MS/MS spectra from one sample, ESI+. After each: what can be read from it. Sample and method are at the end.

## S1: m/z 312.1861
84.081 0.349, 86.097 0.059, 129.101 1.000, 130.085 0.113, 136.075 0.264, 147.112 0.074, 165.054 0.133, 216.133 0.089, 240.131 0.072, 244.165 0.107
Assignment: Low-mass fragments fit 147.112 C6H15N2O2+, 86.097 C5H12N+, 84.081 C5H10N+. tR 2.6 min.

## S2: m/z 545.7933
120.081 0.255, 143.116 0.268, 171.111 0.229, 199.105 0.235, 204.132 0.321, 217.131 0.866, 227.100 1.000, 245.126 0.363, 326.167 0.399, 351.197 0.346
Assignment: Low-mass fragments fit 120.081 C8H10N+. tR 3.8 min.

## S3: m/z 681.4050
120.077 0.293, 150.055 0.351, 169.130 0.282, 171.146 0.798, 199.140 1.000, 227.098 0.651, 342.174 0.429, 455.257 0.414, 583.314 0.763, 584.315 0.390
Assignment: Unknown. tR 4.4 min.

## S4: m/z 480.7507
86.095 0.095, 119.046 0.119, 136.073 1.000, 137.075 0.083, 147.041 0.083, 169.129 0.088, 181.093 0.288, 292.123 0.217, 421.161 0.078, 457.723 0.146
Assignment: Low-mass fragments fit 86.095 C5H12N+. tR 4.4 min.

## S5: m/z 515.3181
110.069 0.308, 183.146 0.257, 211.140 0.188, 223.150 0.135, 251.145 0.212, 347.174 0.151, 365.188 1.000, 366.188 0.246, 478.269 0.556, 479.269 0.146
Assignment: Tentative composition C23H43N6O7+. The call may need more than this one scan. tR 4.5 min.
Annotated peaks: 211.140: C6H19N4O4+; 223.150: C6H19N6O3+; 251.145: C7H19N6O4+; 366.188: C19H28NO6+

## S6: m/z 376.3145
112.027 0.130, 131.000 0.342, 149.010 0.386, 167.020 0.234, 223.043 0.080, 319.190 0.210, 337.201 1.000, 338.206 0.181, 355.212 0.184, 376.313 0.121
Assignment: No confident match or formula. tR 7.5 min.

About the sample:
Organism: Mus musculus
Instrument: impact
Preparation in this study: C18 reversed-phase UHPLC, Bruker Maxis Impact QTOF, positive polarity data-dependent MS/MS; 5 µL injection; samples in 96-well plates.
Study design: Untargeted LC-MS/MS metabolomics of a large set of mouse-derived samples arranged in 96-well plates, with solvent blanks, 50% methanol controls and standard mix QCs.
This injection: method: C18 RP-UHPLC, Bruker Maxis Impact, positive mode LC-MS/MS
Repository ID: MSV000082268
